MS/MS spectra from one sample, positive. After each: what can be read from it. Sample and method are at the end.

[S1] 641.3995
70.0655 <0.262>(C4H8N+) 86.0967 <1.000>(C5H12N+) 130.0865 <0.048>(C6H12NO2+) 140.0820 <0.122>(C6H10N3O+) 172.1084 <0.107>(C7H14N3O2+) 225.1239 <0.124>(C11H17N2O3+) 269.1610 <0.187> 286.1875 <0.080>(C12H24N5O3+) 641.3998 <0.916>(C29H53N8O8+ (precursor))
What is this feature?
Tentative composition C29H53N8O8+. Estimated probability 0.66. Retention time: 8.3 min.

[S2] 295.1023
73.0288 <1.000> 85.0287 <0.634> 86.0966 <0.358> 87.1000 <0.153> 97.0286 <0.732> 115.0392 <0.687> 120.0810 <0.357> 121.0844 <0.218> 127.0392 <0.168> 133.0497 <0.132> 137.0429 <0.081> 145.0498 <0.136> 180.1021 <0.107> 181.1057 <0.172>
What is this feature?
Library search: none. Formula: undetermined. Precursor loses C6H10O5 to 133.0497, C6H12O6 to 115.0392. Low-mass fragments fit 127.0392 C6H7O3+, 115.0392 C5H7O3+, 97.0286 C5H5O2+, 86.0966 C5H12N+, 85.0287 C4H5O2+, 73.0288 C3H5O2+. Possible markers: 86.0966 (leucine or isoleucine immonium). Retention time: 8.4 min.

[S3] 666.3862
85.0286 <0.118>(C4H5O2+) 100.0394 <0.218>(C4H6NO2+) 114.0551 <0.140>(C5H8NO2+) 147.1170 <0.186>(C11H15+) 159.1172 <0.129>(C12H15+) 161.1328 <0.391>(C12H17+) 179.0706 <0.126>(C10H11O3+) 192.1021 <0.141>(C11H14NO2+) 255.2110 <0.602>(C19H27+) 273.2213 <0.164>(C19H29O+) 435.2745 <0.118>(C25H39O6+) 606.3648 <1.000>(C33H52NO9+ loss of C2H4O2) 648.3757 <0.120>(C35H54NO10+ loss of H2O) 666.3861 <0.308>(C35H56NO11+ (precursor))
Identity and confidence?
Tentative composition C35H56NO11+. Estimated probability 0.59. Retention time: 8.4 min.

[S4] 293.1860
86.0967 <0.973>(C5H12N+) 120.0810 <1.000>(C8H10N+) 180.1023 <0.925>(C10H14NO2+) 293.1858 <0.051>(C16H25N2O3+ (precursor))
Best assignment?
Likely COC(=O)C(Cc1ccccc1)NC(=O)C(N)CC(C)C or a close isomer (C16H24N2O3, [M+H]+). Estimated probability 0.70. Retention time: 8.4 min.
Ranked candidates for C16H24N2O3 [M+H]+: COC(=O)C(Cc1ccccc1)NC(=O)C(N)CC(C)C: 70%; something else: 30%

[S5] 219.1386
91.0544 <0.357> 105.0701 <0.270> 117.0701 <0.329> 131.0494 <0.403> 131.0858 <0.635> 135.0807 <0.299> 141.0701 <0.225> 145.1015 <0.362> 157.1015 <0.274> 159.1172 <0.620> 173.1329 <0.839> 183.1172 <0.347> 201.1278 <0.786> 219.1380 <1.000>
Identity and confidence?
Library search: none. Formula: undetermined. Precursor loses H2O to 201.1278, 2 H2O to 183.1172, CH2O2 to 173.1329, C2H4O2 to 159.1172. Low-mass fragments fit 173.1329 C13H17+, 159.1172 C12H15+, 157.1015 C12H13+, 145.1015 C11H13+, 135.0807 C9H11O+, 131.0858 C10H11+, 117.0701 C9H9+, 105.0701 C8H9+, 91.0544 C7H7+. Possible markers: 91.0544 (benzyl or tropylium). Retention time: 8.4 min.

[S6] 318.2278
72.0812 <0.331>(C4H10N+) 81.0703 <0.145>(C6H9+) 84.0445 <0.160>(C4H6NO+) 86.0967 <0.297>(C5H12N+) 131.0860 <0.142>(C10H11+) 159.0923 <0.154> 160.0760 <0.543>(C10H10NO+) 173.1328 <0.227>(C13H17+) 201.1277 <0.165>(C14H17O+) 202.0867 <1.000> 219.1138 <0.500> 219.1385 <0.253>(C14H19O2+ loss of C2H13NO3) 237.1488 <0.456>(C14H21O3+ loss of C2H11NO2) 255.1591 <0.647>(C14H23O4+ loss of C2H9NO)
What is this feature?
Tentative composition C16H32NO5+. A better scan would help confirm this. Estimated probability 0.74. Retention time: 8.4 min.

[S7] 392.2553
86.0967 <1.000>(C5H12N+) 120.0810 <0.578>(C8H10N+) 199.1808 <0.259>(C11H23N2O+) 227.1761 <0.072>(C12H23N2O2+) 233.1653 <0.245>(C14H21N2O+) 261.1601 <0.070>(C15H21N2O2+) 279.1706 <0.059>(C15H23N2O3+)
Identity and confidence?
[M+H]+ of C21H33N3O4; a weak lead is Leu-Leu-Phe, CC(C)CC(N)C(=O)NC(CC(C)C)C(=O)NC(Cc1ccccc1)C(=O)O or something close to it. Likely class: Polypeptides. Estimated probability 0.52. Retention time: 8.4 min.
Ranked candidates for C21H33N3O4 [M+H]+: Leu-Leu-Phe, CC(C)CC(N)C(=O)NC(CC(C)C)C(=O)NC(Cc1ccccc1)C(=O)O: 21%; Ile-Leu-Phe, CCC(C)C(N)C(=O)NC(CC(C)C)C(=O)NC(Cc1ccccc1)C(=O)O: 5%; Leu-Ile-Phe, CCC(C)C(NC(=O)C(N)CC(C)C)C(=O)NC(Cc1ccccc1)C(=O)O: 5%; Ile-Ile-Phe, CCC(C)C(N)C(=O)NC(C(=O)NC(Cc1ccccc1)C(=O)O)C(C)CC: 4%; something else: 65%

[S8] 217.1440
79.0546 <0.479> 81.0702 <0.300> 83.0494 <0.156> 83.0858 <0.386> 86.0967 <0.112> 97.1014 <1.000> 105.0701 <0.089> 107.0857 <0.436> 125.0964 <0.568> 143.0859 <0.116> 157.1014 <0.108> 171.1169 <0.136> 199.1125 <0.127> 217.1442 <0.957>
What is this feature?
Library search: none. Formula: undetermined. Low-mass fragments fit 125.0964 C8H13O+, 97.1014 C7H13+, 86.0967 C5H12N+, 83.0858 C6H11+, 83.0494 C5H7O+, 81.0702 C6H9+. Retention time: 8.5 min.

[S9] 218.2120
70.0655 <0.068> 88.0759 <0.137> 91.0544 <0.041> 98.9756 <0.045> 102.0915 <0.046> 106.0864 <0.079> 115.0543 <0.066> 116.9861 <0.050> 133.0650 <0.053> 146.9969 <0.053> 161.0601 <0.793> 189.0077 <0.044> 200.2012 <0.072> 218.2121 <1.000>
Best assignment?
The ion is C12H28NO2+. A better scan would help confirm this. Retention time: 8.5 min.

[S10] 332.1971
71.0496 <0.048>(C4H7O+) 86.0967 <0.302>(C5H12N+) 132.0811 <0.081>(C9H10N+) 141.1026 <0.043>(C7H13N2O+) 159.0921 <0.123>(C10H11N2+) 160.0761 <0.511>(C10H10NO+) 170.0605 <0.054>(C11H8NO+) 202.0867 <1.000>(C12H12NO2+) 219.1135 <0.565>(C12H15N2O2+) 315.1773 <0.046> 332.1986 <0.092>(C18H26N3O3+ (precursor))
Best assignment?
[M+H]+ of C18H25N3O3; a weak lead is COC(=O)C(Cc1c[nH]c2ccccc12)NC(=O)C(N)CC(C)C or something close to it. Likely class: Carboxylic acids and derivatives. Estimated probability 0.61. Retention time: 8.5 min.
Ranked candidates for C18H25N3O3 [M+H]+: COC(=O)C(Cc1c[nH]c2ccccc12)NC(=O)C(N)CC(C)C: 61%; CCC(C)C(N)C(=O)NC(Cc1c[nH]c2ccccc12)C(=O)OC: 18%; something else: 21%

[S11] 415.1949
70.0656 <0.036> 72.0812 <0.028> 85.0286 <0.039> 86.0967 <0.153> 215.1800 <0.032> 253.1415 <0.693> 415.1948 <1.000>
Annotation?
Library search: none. Formula: undetermined. Precursor loses C6H10O5 to 253.1415. Low-mass fragments fit 86.0967 C5H12N+, 85.0286 C4H5O2+, 70.0656 C4H8N+. Possible markers: 86.0967 (leucine or isoleucine immonium). Retention time: 8.5 min.

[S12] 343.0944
70.0656 <0.035>(C4H8N+) 84.0448 <0.030>(C4H6NO+) 91.0545 <0.034>(C7H7+) 97.0284 <0.034>(C5H5O2+) 107.0857 <0.083>(C8H11+) 135.0807 <0.280>(C9H11O+) 152.0321 <0.221>(C5H7NNaO3+) 163.0757 <0.064>(C10H11O2+) 170.0427 <0.337>(C5H9NNaO4+) 181.0863 <0.079>(C10H13O3+) 214.0513 <0.295>(C7H13NNaO3S+) 297.0877 <0.033>(C11H18N2NaO4S+ loss of CH2O2) 325.0830 <0.051>(C12H18N2NaO5S+ loss of H2O) 343.0942 <1.000>(C12H20N2NaO6S+ (precursor))
What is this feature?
Likely formula C12H20N2O6S ([M+Na]+, ion C12H20N2NaO6S+). Estimated probability 0.78. Retention time: 8.5 min.

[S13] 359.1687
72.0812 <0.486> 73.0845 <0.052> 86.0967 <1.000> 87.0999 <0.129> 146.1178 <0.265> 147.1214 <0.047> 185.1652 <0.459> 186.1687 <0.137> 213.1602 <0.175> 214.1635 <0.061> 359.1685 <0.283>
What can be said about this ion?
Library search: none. Formula: undetermined. Low-mass fragments fit 146.1178 C7H16NO2+, 86.0967 C5H12N+, 72.0812 C4H10N+. Possible markers: 86.0967 (leucine or isoleucine immonium). Retention time: 8.5 min.

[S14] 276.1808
70.0655 <0.267>(C4H8N+) 71.0495 <0.314>(C4H7O+) 86.0061 <0.169> 93.0701 <0.164>(C7H9+) 95.0605 <0.183> 97.0108 <0.191> 132.0116 <0.203> 134.0814 <1.000>(C5H12NO3+) 154.1229 <0.212>(C9H16NO+) 212.1108 <0.335> 230.1211 <0.190> 232.1813 <0.294> 258.1702 <0.236>(C13H24NO4+ loss of H2O) 276.1792 <0.324>(C13H26NO5+ (precursor))
Annotation?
Likely formula C13H25NO5 ([M+H]+, ion C13H26NO5+). Estimated probability 0.78. Retention time: 8.6 min.

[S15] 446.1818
85.0287 <0.050>(C4H5O2+) 119.0494 <0.074>(C8H7O+) 121.0650 <0.237>(C8H9O+) 147.0443 <1.000>(C9H7O2+) 284.1283 <0.556>(C17H18NO3+)
Which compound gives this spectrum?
[M+H]+ of C23H27NO8; a weak lead is O=C(C=Cc1ccc(OC2OC(CO)C(O)C(O)C2O)cc1)NCCc1ccc(O)cc1 or something close to it. Estimated probability 0.52. Retention time: 8.6 min.
Ranked candidates for C23H27NO8 [M+H]+: O=C(C=Cc1ccc(O)cc1)NCCc1ccc(OC2OC(CO)C(O)C(O)C2O)cc1: 30%; O=C(C=Cc1ccc(OC2OC(CO)C(O)C(O)C2O)cc1)NCCc1ccc(O)cc1: 30%; something else: 40%

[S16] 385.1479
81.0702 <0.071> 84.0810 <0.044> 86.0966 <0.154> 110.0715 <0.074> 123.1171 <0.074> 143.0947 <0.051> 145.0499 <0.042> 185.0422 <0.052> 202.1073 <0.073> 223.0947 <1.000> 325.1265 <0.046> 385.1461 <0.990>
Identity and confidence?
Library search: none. Tentative formulas, best first: C14H21N6O7+, score 0.13. Precursor loses C6H10O5 to 223.0947. Low-mass fragments fit 123.1171 C9H15+, 110.0715 C5H8N3+, 86.0966 C5H12N+, 81.0702 C6H9+. Possible markers: 86.0966 (leucine or isoleucine immonium). Retention time: 8.6 min.

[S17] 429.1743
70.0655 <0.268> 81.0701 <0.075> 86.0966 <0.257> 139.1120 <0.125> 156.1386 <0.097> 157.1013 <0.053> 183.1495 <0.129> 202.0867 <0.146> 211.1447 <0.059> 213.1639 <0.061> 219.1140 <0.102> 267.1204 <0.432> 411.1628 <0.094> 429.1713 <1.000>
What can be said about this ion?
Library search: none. Tentative formulas, best first: C19H26N4NaO6+, score 0.13. Precursor loses H2O to 411.1628, C6H10O5 to 267.1204. Low-mass fragments fit 157.1013 C12H13+, 156.1386 C9H18NO+, 139.1120 C9H15O+, 86.0966 C5H12N+, 81.0701 C6H9+, 70.0655 C4H8N+. Possible markers: 86.0966 (leucine or isoleucine immonium), 70.0655 (proline immonium). Retention time: 8.6 min.

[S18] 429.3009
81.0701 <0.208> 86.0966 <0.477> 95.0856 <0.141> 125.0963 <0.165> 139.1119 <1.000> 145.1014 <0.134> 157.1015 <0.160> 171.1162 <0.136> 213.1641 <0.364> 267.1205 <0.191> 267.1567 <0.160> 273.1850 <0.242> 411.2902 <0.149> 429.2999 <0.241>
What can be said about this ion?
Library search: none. Formula: undetermined. Precursor loses H2O to 411.2902. Low-mass fragments fit 157.1015 C12H13+, 145.1014 C11H13+, 139.1119 C9H15O+, 125.0963 C8H13O+, 95.0856 C7H11+, 86.0966 C5H12N+, 81.0701 C6H9+. Possible markers: 86.0966 (leucine or isoleucine immonium). Retention time: 8.7 min.

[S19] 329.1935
79.0546 <0.092>(C6H7+) 81.0702 <0.160>(C6H9+) 83.0493 <0.085>(C5H7O+) 93.0698 <0.087>(C7H9+) 95.0857 <0.114>(C7H11+) 97.0651 <0.065>(C6H9O+) 105.0703 <0.066>(C8H9+) 107.0856 <0.080>(C8H11+) 109.1012 <0.069>(C8H13+) 125.0963 <0.671>(C8H13O+) 163.0393 <0.091>(C9H7O3+) 275.2006 <0.133> 293.2110 <0.096> 329.1938 <1.000>(C13H25N6O4+ (precursor))
What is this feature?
Tentative composition C13H25N6O4+. The call may need more than this one scan. Estimated probability 0.68. Retention time: 8.7 min.
Ranked candidates for C13H24N6O4 [M+H]+: H-Gly-Pro-Arg-OH, NCC(=O)N1CCCC1C(=O)NC(CCCN=C(N)N)C(=O)O: 15%; something else: 85%

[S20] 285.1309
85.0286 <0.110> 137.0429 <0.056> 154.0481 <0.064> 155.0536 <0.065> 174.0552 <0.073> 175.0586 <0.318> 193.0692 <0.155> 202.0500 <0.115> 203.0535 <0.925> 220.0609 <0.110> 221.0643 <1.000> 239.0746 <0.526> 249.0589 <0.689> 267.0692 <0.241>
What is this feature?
Tentative composition C12H22NaO6+. A better scan would help confirm this. Much of the strong signal is not assigned to this ion. Retention time: 8.8 min.

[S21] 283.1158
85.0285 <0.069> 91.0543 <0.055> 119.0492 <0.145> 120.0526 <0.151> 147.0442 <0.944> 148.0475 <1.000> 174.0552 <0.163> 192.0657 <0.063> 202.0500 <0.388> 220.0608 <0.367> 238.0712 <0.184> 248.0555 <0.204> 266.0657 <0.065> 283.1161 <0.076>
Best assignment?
Tentative composition C12H20NaO6+. A better scan would help confirm this. Much of the strong signal is not assigned to this ion. Retention time: 8.8 min.

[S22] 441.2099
279.1566 <1.000>(C14H24NaO4+)
Identity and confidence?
Tentative composition C20H34NaO9+. Estimated probability 0.77. Retention time: 8.8 min.

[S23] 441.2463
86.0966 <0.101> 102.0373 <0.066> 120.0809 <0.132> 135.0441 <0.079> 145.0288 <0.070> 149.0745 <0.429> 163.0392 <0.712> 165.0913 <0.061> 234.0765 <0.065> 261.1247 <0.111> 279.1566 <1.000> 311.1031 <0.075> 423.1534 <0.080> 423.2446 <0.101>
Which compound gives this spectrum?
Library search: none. Formula: undetermined. Low-mass fragments fit 120.0809 C8H10N+, 86.0966 C5H12N+. Retention time: 8.8 min.

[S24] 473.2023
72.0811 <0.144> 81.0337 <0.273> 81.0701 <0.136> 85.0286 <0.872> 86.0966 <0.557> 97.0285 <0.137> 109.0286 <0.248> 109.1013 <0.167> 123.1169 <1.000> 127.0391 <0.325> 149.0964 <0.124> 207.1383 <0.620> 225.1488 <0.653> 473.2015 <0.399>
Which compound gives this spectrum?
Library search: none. Formula: undetermined. Precursor loses C12H20O10 to 149.0964. Low-mass fragments fit 149.0964 C10H13O+, 127.0391 C6H7O3+, 123.1169 C9H15+, 109.1013 C8H13+, 109.0286 C6H5O2+, 97.0285 C5H5O2+, 86.0966 C5H12N+, 85.0286 C4H5O2+, 81.0701 C6H9+, 81.0337 C5H5O+, 72.0811 C4H10N+. Possible markers: 86.0966 (leucine or isoleucine immonium). Retention time: 8.9 min.

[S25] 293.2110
79.0545 <0.198>(C6H7+) 81.0338 <0.152>(C5H5O+) 81.0701 <0.308>(C6H9+) 93.0700 <0.229>(C7H9+) 95.0492 <0.150>(C6H7O+) 95.0856 <0.243>(C7H11+) 105.0700 <0.205>(C8H9+) 107.0856 <0.162>(C8H11+) 109.1014 <0.156>(C8H13+) 133.1015 <0.188>(C10H13+) 137.0460 <1.000> 151.1120 <0.145>(C10H15O+) 275.2005 <0.417>(C18H27O2+ loss of H2O) 293.2103 <0.854>(C18H29O3+ (precursor))
What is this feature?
The ion is C18H29O3+. Likely class: Fatty Acyls. Estimated probability 1.00. Retention time: 8.9 min.

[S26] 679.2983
138.0914 <0.288>(C8H12NO+) 166.0864 <0.496>(C9H12NO2+) 172.0394 <0.253>(C10H6NO2+) 204.0658 <1.000>(C11H10NO3+) 293.1281 <0.172>(C18H17N2O2+) 297.1231 <0.351>(C17H17N2O3+) 299.1386 <0.176>(C17H19N2O3+) 309.1228 <0.261>(C18H17N2O3+) 315.1336 <0.172>(C17H19N2O4+) 325.1183 <0.230>(C18H17N2O4+) 337.1183 <0.704>(C19H17N2O4+) 464.2209 <0.257> 490.1976 <0.433>(C27H28N3O6+) 522.2239 <0.765>(C28H32N3O7+)
Which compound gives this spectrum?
Tentatively Hv-NCC-1, COC(=O)C1C(=O)c2c([nH]c(Cc3[nH]c(C=O)c(C)c3CCO)c2C)C1c1[nH]c(CC2NC(=O)C(C(O)CO)=C2C)c(C)c1CCC(=O)O (C35H42N4O10, [M+H]+). Estimated probability 0.57. Retention time: 8.9 min.
Ranked candidates for C35H42N4O10 [M+H]+: Hv-NCC-1, COC(=O)C1C(=O)c2c([nH]c(Cc3[nH]c(C=O)c(C)c3CCO)c2C)C1c1[nH]c(CC2NC(=O)C(C(O)CO)=C2C)c(C)c1CCC(=O)O: 57%; something else: 43%

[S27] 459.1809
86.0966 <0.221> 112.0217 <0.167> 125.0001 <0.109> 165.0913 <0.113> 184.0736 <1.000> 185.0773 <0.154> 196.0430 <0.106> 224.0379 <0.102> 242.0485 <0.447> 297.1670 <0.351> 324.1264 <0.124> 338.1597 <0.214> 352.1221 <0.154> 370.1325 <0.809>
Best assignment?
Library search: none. Formula: undetermined. Low-mass fragments fit 86.0966 C5H12N+. Retention time: 8.9 min.

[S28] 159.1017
85.0650 <1.000>(C5H9O+ loss of C3H6O2) 87.0441 <0.044>(C4H7O2+ loss of C4H8O) 91.0543 <0.047>(C7H7+ loss of CH8O3) 103.0755 <0.648>(C5H11O2+ loss of C3H4O) 131.0856 <0.075> 159.1019 <0.750>(C8H15O3+ (precursor))
What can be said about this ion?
Likely formula C8H14O3 ([M+H]+, ion C8H15O3+). Estimated probability 0.80. Retention time: 9.0 min.
Ranked candidates for C8H14O3 [M+H]+: oxolan-2-ylmethyl propanoate, CCC(=O)OCC1CCCO1: 41%; 3-oxopropyl 3-methylbutanoate, CC(C)CC(=O)OCCC=O: 4%; something else: 55%

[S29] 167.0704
79.0547 <0.047>(C6H7+ loss of C3H4O3) 84.9599 <0.385> 93.0701 <0.083>(C7H9+ loss of C2H2O3) 102.9703 <0.126> 107.0856 <0.113> 109.0649 <0.050>(C7H9O+ loss of C2H2O2) 110.0364 <0.118>(C6H6O2+•) 111.0440 <0.056>(C6H7O2+ loss of C3H4O) 120.9810 <0.083> 121.0649 <0.053>(C8H9O+ loss of CH2O2) 121.1013 <0.106> 125.0598 <0.365>(C7H9O2+ loss of C2H2O) 149.0965 <0.050> 167.0704 <1.000>(C9H11O3+ (precursor))
Identity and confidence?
The ion is C9H11O3+. Estimated probability 1.00. Retention time: 9.0 min.

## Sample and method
Organism or sample type: Solanum lycopersicum
MS platform: Q Exactive
Preparation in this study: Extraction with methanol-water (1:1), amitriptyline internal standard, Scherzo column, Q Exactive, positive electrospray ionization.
Material: Placenta
Method: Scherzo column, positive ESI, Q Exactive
Extract: methanol-water (1:1)
Title: Tomato Endophyte Positive Mode
